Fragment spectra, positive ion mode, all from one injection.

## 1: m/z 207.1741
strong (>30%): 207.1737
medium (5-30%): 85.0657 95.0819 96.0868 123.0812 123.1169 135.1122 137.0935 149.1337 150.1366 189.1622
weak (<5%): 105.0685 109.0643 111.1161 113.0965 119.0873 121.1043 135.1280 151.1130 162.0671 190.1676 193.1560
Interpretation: The ion is C14H23O+. It comes off at 410 s.

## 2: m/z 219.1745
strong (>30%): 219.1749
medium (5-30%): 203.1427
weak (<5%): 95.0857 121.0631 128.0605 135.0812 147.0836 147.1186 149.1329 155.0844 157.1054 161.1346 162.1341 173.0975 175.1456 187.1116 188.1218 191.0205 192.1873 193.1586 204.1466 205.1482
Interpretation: Best ion formula, uncertain: C15H23O+. It comes off at 413 s.

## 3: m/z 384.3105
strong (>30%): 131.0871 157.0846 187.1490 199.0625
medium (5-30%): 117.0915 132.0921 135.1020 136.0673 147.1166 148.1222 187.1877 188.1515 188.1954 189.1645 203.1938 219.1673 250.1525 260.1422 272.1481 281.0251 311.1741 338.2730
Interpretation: Best ion formula, uncertain: C22H42NO4+. Some main peaks are unassigned, so the spectrum may be mixed. It comes off at 414 s.

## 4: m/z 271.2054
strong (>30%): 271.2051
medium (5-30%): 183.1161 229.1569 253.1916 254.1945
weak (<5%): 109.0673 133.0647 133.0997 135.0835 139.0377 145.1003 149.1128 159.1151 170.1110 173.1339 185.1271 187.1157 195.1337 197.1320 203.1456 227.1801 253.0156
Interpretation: Best ion formula, uncertain: C19H27O+. It comes off at 414 s.

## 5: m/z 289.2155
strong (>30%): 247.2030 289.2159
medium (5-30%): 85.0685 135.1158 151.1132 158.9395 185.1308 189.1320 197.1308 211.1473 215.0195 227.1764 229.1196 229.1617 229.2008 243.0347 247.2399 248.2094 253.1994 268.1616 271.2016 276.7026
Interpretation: Best ion formula, uncertain: C19H29O2+. Some main peaks are unassigned, so the spectrum may be mixed. It comes off at 415 s.

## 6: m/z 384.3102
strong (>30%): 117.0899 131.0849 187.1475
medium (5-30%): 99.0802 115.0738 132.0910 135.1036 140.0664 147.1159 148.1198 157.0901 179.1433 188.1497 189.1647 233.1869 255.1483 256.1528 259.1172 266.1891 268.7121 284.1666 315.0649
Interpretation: Best ion formula, uncertain: C22H42NO4+. It comes off at 416 s.
Annotated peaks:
- 256.1528 C13H22NO4+ (loss of C9H20)
- 189.1647 C14H21+ (loss of C8H21NO4)
- 187.1475 C14H19+ (loss of C8H23NO4)
- 179.1433 C12H19O+
- 147.1159 C11H15+
- 131.0849 C10H11+
- 117.0899 C6H13O2+
- 115.0738 C6H11O2+
- 99.0802 C6H11O+

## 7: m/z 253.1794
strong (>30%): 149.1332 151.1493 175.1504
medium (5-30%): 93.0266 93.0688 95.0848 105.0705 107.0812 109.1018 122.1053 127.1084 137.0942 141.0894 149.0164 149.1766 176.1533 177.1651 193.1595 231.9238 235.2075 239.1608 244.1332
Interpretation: Best ion formula, uncertain: C15H25O3+. It comes off at 416 s.

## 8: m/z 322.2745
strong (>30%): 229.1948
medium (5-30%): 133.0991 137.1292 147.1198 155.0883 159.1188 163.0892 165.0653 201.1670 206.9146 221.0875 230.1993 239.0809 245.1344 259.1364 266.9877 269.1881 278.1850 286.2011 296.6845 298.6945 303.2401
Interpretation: The ion is C20H36NO2+. Some main peaks are unassigned, so the spectrum may be mixed. It comes off at 416 s.

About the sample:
Species named by the depositors: Homo sapiens
Acquired on: maXis
Preparation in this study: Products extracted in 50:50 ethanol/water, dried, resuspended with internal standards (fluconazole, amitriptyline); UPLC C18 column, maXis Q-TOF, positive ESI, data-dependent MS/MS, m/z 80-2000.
Study design: Personal beauty products brought in by volunteers were analysed by LC-MS/MS to catalogue ingredients that later appear on skin. The products were sampled before the study (T0) and when volunteers returned to their normal routine (weeks 7-9). Each run is one product from one volunteer.
Material: personal beauty product
Method: UPLC-Q-TOF maXis positive mode
Study: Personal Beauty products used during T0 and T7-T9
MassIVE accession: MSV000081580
